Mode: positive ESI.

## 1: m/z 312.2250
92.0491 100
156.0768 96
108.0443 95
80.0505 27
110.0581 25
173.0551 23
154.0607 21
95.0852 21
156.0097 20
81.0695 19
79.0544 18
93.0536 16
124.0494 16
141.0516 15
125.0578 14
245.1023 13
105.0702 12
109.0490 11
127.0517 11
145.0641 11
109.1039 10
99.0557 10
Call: Small ions: 105.0702 C8H9+, 99.0557 C4H7N2O+, 95.0852 C7H11+, 92.0491 C6H6N+, 81.0695 C6H9+, 80.0505 C5H6N+, 79.0544 C6H7+. RT 3.0 min.

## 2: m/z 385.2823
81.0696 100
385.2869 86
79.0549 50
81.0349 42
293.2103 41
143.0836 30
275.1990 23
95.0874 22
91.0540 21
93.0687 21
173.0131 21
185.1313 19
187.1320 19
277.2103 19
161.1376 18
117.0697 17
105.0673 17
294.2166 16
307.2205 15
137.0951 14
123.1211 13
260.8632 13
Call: Small ions: 117.0697 C9H9+, 91.0540 C7H7+, 81.0696 C6H9+, 79.0549 C6H7+. Possible markers: 91.0540 (benzyl or tropylium). RT 3.9 min.

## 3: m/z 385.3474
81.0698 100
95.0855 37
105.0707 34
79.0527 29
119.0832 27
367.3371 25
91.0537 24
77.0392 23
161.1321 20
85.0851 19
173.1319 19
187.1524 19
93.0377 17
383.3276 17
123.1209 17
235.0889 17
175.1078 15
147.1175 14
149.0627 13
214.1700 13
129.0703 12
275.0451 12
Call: Best ion formula, uncertain: C27H45O+. RT 4.6 min.

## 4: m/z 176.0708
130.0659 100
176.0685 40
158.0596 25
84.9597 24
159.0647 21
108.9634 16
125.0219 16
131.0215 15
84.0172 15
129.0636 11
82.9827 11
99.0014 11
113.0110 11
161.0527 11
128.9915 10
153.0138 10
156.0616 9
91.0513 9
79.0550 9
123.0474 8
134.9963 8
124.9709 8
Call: Likely formula C10H9NO2 ([M+H]+, ion C10H10NO2+). Some main peaks are unassigned, so the spectrum may be mixed. RT 2.2 min.

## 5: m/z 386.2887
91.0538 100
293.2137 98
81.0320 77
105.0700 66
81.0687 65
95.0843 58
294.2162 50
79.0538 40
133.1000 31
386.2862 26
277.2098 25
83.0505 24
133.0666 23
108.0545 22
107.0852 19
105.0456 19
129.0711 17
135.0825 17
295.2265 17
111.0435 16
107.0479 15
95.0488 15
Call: Best ion formula, uncertain: C21H40NO5+. This scan alone may not settle the call. RT 3.8 min.
Peak formulas, by exact mass: 386.2862: C21H40NO5+ precursor; 295.2265: C18H31O3+; 133.1000: C10H13+; 129.0711: C10H9+; 111.0435: C6H7O2+; 107.0852: C8H11+; 107.0479: C7H7O+; 105.0700: C8H9+; 95.0843: C7H11+; 95.0488: C6H7O+; 91.0538: C7H7+; 81.0687: C6H9+; 79.0538: C6H7+

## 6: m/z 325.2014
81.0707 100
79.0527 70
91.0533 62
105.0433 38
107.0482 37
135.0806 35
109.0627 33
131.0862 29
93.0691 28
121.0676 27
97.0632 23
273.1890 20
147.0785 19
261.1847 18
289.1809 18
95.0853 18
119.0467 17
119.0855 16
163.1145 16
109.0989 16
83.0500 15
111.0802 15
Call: Likely formula C18H28O5 ([M+H]+, ion C18H29O5+). RT 3.0 min.
Peak formulas, by exact mass: 289.1809: C18H25O3+; 261.1847: C17H25O2+; 135.0806: C9H11O+; 131.0862: C10H11+; 119.0855: C9H11+; 111.0802: C7H11O+; 107.0482: C7H7O+; 95.0853: C7H11+; 93.0691: C7H9+; 91.0533: C7H7+; 83.0500: C5H7O+; 81.0707: C6H9+

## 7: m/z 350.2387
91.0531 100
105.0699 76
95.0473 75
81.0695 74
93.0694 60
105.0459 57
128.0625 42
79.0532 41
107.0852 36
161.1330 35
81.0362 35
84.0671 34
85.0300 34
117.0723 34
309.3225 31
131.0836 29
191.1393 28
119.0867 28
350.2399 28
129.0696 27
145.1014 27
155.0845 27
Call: Small ions: 161.1330 C12H17+, 145.1014 C11H13+, 129.0696 C10H9+, 119.0867 C9H11+, 107.0852 C8H11+, 105.0699 C8H9+, 81.0695 C6H9+. RT 3.5 min.

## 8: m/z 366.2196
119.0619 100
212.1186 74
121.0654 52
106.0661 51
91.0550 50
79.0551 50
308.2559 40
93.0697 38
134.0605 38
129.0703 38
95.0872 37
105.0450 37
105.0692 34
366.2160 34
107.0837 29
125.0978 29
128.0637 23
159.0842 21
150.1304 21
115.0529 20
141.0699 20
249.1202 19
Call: Small ions: 141.0699 C11H9+, 129.0703 C10H9+, 106.0661 C7H8N+, 93.0697 C7H9+, 91.0550 C7H7+, 79.0551 C6H7+. Possible markers: 91.0550 (benzyl or tropylium). RT 2.9 min.

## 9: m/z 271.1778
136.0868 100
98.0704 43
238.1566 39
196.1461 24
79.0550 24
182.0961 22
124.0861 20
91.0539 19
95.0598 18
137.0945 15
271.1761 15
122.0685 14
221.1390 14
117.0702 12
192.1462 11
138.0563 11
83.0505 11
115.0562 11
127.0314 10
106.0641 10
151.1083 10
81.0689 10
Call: Neutral losses: C2H5NO2 to 196.1461. Small ions: 117.0702 C9H9+, 91.0539 C7H7+, 79.0550 C6H7+. Possible markers: 91.0539 (benzyl or tropylium). RT 2.5 min.

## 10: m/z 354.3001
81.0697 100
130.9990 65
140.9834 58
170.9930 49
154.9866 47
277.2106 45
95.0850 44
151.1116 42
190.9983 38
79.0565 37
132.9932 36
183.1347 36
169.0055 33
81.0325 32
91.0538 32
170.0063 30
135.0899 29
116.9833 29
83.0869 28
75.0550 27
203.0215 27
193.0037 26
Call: Best ion formula, uncertain: C21H40NO3+. Some main peaks are unassigned, so the spectrum may be mixed. RT 4.0 min.

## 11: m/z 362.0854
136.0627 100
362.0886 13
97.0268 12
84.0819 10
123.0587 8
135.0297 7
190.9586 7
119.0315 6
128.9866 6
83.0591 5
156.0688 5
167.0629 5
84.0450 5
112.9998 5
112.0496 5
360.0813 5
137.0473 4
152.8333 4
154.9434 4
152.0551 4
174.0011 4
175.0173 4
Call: Best ion formula, uncertain: C11H17N5O7P+. RT 2.3 min.
Peak formulas, by exact mass: 112.0496: C4H6N3O+; 84.0819: C5H10N+; 84.0450: C4H6NO+; 83.0591: C4H7N2+
Possible structures for C11H16N5O7P [M+H]+ (probability): COP(=O)(O)OCC1OC(n2cnc3c(N)ncnc32)C(O)C1O, p=0.21; 2'-O-methyladenosine 5'-monophosphate, COC1C(O)C(COP(=O)(O)O)OC1n1cnc2c(N)ncnc21, p=0.10; Nc1ncnc2c1ncn2C1OC(COCP(=O)(O)O)C(O)C1O, p=0.04; COCC1OC(n2cnc3c(N)ncnc32)C(O)C1OP(=O)(O)O, p=0.03; not listed, p=0.62

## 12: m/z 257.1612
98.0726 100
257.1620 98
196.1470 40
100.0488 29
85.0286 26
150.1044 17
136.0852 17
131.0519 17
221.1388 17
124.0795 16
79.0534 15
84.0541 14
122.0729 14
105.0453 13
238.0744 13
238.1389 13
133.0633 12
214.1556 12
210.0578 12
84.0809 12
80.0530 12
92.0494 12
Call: Neutral losses: 2 H2O to 221.1388, HNCO to 214.1556. Small ions: 92.0494 C6H6N+, 84.0809 C5H10N+. RT 2.4 min.

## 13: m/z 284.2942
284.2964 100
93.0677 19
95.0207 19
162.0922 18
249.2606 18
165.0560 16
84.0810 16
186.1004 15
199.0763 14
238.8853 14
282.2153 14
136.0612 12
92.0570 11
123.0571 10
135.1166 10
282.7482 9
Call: Best ion formula, uncertain: C18H38NO+. Some main peaks are unassigned, so the spectrum may be mixed. RT 5.1 min.

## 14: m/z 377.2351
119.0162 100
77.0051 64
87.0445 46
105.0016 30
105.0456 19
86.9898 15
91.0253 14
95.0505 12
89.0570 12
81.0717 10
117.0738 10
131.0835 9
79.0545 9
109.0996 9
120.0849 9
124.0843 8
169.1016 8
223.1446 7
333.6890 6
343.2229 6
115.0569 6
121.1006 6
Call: Likely formula C19H36O5S ([M+H]+, ion C19H37O5S+). Class: Carboxylic acids and derivatives. This scan alone may not settle the call. RT 3.8 min.
Peak formulas, by exact mass: 169.1016: C13H13+; 121.1006: C9H13+; 119.0162: C4H7O2S+; 117.0738: C6H13S+; 115.0569: C6H11S+; 105.0016: C3H5O2S+; 87.0445: C4H7O2+; 86.9898: C3H3OS+; 79.0545: C6H7+; 77.0051: C2H5OS+

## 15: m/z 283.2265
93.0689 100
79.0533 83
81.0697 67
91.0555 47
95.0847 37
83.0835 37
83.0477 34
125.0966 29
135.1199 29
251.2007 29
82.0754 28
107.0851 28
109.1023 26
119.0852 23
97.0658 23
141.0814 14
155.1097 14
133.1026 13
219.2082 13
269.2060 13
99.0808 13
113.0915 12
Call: Best ion formula, uncertain: C17H31O3+. RT 3.9 min.
Peak formulas, by exact mass: 251.2007: C16H27O2+; 125.0966: C8H13O+; 119.0852: C9H11+; 109.1023: C8H13+; 107.0851: C8H11+; 99.0808: C6H11O+; 97.0658: C6H9O+; 95.0847: C7H11+; 93.0689: C7H9+; 81.0697: C6H9+; 79.0533: C6H7+

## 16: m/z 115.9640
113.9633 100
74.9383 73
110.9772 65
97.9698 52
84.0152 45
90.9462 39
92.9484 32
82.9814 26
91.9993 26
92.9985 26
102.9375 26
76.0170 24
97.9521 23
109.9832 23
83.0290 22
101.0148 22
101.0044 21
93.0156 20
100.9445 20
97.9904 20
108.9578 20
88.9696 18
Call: Reads as inorganic or metal-containing ion. This scan alone may not settle the call. RT 6.8 min.

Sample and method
Source: Mus musculus
Acquired on: maXis
Health: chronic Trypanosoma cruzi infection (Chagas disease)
Material: heart tissue
Study: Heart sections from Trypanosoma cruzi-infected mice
